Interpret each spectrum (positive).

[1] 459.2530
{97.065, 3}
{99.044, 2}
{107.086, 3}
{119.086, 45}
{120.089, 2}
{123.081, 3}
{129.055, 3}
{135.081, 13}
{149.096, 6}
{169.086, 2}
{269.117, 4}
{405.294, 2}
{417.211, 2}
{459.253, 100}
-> Candidate ion formulas, none certain: C30H35O4+ (80% of fragment height); C22H39N2O6S+ (88% of fragment height). If C30H35O4+: assigned ions: 269.117 C17H17O3+, 169.086 C9H13O3+, 149.096 C10H13O+, 135.081 C9H11O+, 129.055 C6H9O3+, 119.086 C9H11+, 107.086 C8H11+, 99.044 C5H7O2+, 97.065 C6H9O+. tR 457 s.

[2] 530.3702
{153.055, 11} (C8H9O3+)
{161.060, 15} (C10H9O2+)
{163.076, 58} (C10H11O2+)
{179.071, 11} (C10H11O3+)
{181.050, 100} (C9H9O4+)
{181.086, 12} (C10H13O3+)
{191.070, 19}
{207.066, 52} (C11H11O4+)
{209.082, 48} (C11H13O4+)
{225.076, 25} (C11H13O5+)
{235.060, 28}
{253.071, 54} (C12H13O6+)
{263.128, 16} (C15H19O4+)
{443.346, 7}
-> C28H52NO8+; most likely C28H48O8 as [M+NH4]+. No structure assigned. Confidence 0.86. tR 459 s.

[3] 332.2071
{74.097, 5} (C4H12N+)
{95.086, 4} (C7H11+)
{97.065, 12} (C6H9O+)
{99.044, 9} (C5H7O2+)
{101.059, 4} (C5H9O2+)
{107.967, 28}
{109.065, 10} (C7H9O+)
{109.101, 4} (C8H13+)
{113.060, 5} (C6H9O2+)
{123.081, 11}
{149.060, 100} (C9H9O2+)
{151.112, 4} (C10H15O+)
{169.086, 14} (C9H13O3+)
{184.889, 14}
-> Ion formula probably C16H30NO6+. Another ion of the same compound would help confirm this. Confidence 0.53. tR 457 s.

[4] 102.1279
{58.066, 4} (C3H8N+ (C3H8 lost))
{59.061, 12}
{60.045, 1}
{72.081, 2} (C4H10N+ (C2H6 lost))
{74.097, 12} (C4H12N+ (C2H4 lost))
{102.128, 100} (C6H16N+ (precursor))
-> Ion formula C6H16N+; adduct and structure open. Confidence 1.00. tR 451 s.

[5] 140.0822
{57.045, 9} (C2H5N2+ (C4H5NO lost))
{58.029, 30} (C2H4NO+ (C4H6N2 lost))
{59.061, 7} (C2H7N2+ (C4H3NO lost))
{70.066, 8} (C4H8N+ (C2H2N2O lost))
{74.097, 12}
{81.045, 11} (C4H5N2+ (C2H5NO lost))
{95.061, 11} (C5H7N2+ (CH3NO lost))
{97.076, 12} (C5H9N2+ (HNCO lost))
{98.071, 100} (C4H8N3+ (C2H2O lost))
{99.055, 15} (C4H7N2O+ (C2H3N lost))
{99.092, 11}
{111.092, 9}
{122.072, 42} (C6H8N3+ (H2O lost))
{140.082, 38} (C6H10N3O+ (precursor))
-> C6H10N3O+; most likely C6H9N3O as [M+H]+. No structure assigned. Confidence 0.84. tR 462 s.

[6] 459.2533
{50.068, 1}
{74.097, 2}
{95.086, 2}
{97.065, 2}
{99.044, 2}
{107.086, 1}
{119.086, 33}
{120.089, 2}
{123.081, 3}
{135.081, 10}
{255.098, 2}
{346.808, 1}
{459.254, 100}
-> Candidate ion formulas, none certain: C22H39N2O6S+ (89% of fragment height). Small ions: 135.081 C9H11O+, 119.086 C9H11+, 99.044 C5H7O2+, 97.065 C6H9O+, 95.086 C7H11+. tR 452 s.

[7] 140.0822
{56.050, 8} (C3H6N+ (C3H4N2O lost))
{57.045, 9} (C2H5N2+ (C4H5NO lost))
{58.029, 22} (C2H4NO+ (C4H6N2 lost))
{74.097, 8}
{95.060, 11} (C5H7N2+ (CH3NO lost))
{97.076, 17} (C5H9N2+ (HNCO lost))
{98.071, 100} (C4H8N3+ (C2H2O lost))
{98.097, 10}
{99.056, 14} (C4H7N2O+ (C2H3N lost))
{99.092, 10}
{116.972, 7}
{122.072, 44} (C6H8N3+ (H2O lost))
{123.092, 7}
{140.082, 34} (C6H10N3O+ (precursor))
-> C6H10N3O+; most likely C6H9N3O as [M+H]+. No structure assigned. Confidence 0.84. tR 469 s.

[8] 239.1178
{89.060, 13}
{100.112, 8}
{118.065, 6} (C8H8N+)
{121.102, 5}
{123.081, 15}
{146.060, 39} (C9H8NO+ (C6H7N lost))
{147.069, 32} (C9H9NO+•)
{160.076, 7} (C10H10NO+ (C5H5N lost))
{167.155, 4}
{198.092, 9} (C13H12NO+ (C2H3N lost))
{211.123, 8} (C14H15N2+ (CO lost))
{224.094, 4} (C14H12N2O+•)
{225.103, 3} (C14H13N2O+ (CH2 lost))
{239.118, 100} (C15H15N2O+ (precursor))
-> Ion formula probably C15H15N2O+. The call may need more than this one scan. Confidence 0.84. tR 464 s.

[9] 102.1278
{58.066, 4} (C3H8N+ (C3H8 lost))
{59.061, 13}
{60.045, 1}
{72.081, 2} (C4H10N+ (C2H6 lost))
{74.097, 14} (C4H12N+ (C2H4 lost))
{102.128, 100} (C6H16N+ (precursor))
-> Tentatively Triethylamine, CCN(CC)CC (C6H15N, [M+H]+). Confidence 0.61. tR 461 s.
Candidates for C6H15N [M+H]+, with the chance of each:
  Triethylamine, CCN(CC)CC 0.61
  hexylamine, CCCCCCN 0.03
  other 0.36

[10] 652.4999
{89.060, 15}
{133.086, 7}
{309.279, 100} (C20H37O2+)
{310.283, 12}
-> Tentatively CCCCCCCCC=CCCCCCCCC(=O)OCCOCCOCCOCCOCCOCCOCCOCCO or a related isomer (C34H66O10, [M+NH4]+). Likely class: Fatty Acyls. Confidence 0.59. tR 451 s.
Candidates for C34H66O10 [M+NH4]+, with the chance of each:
  CCCCCCCCC=CCCCCCCCC(=O)OCCOCCOCCOCCOCCOCCOCCOCCO 0.59
  other 0.41

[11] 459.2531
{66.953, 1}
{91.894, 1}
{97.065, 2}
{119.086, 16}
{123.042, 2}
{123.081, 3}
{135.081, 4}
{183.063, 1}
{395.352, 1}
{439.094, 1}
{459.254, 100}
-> Small ions: 135.081 C9H11O+, 119.086 C9H11+, 97.065 C6H9O+. tR 451 s.

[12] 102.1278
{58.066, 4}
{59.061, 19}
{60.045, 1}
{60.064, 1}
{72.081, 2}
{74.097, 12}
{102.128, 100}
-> Ion formula C6H16N+; adduct and structure open. tR 467 s.

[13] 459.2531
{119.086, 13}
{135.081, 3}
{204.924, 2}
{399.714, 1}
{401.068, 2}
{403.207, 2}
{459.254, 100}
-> Candidate ion formulas, none certain: C30H35O4+ (64% of fragment height). Small ions: 135.081 C9H11O+, 119.086 C9H11+. tR 457 s.

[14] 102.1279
{58.066, 3} (C3H8N+ (C3H8 lost))
{59.061, 12}
{60.045, 1}
{60.064, 1}
{72.081, 1} (C4H10N+ (C2H6 lost))
{74.097, 13} (C4H12N+ (C2H4 lost))
{102.128, 100} (C6H16N+ (precursor))
-> Likely Triethylamine, CCN(CC)CC (C6H15N, [M+H]+). Likely class: Organonitrogen compounds. Confidence 0.79. tR 456 s.
Candidates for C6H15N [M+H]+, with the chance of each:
  Triethylamine, CCN(CC)CC 0.79
  other 0.21

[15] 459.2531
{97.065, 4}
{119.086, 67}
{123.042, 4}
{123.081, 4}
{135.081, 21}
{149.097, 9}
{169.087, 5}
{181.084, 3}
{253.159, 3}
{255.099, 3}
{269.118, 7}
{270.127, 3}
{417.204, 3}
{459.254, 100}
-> Small ions: 169.087 C9H13O3+, 149.097 C10H13O+, 135.081 C9H11O+, 119.086 C9H11+, 97.065 C6H9O+. tR 458 s.

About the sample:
Organism: Homo sapiens
MS platform: Q Exactive
Preparation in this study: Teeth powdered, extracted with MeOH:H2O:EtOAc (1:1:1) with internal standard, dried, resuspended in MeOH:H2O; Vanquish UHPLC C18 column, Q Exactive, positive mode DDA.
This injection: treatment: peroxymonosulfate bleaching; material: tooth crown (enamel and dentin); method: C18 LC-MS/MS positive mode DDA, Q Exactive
Project: phase 3 300 human teeth samples
Repository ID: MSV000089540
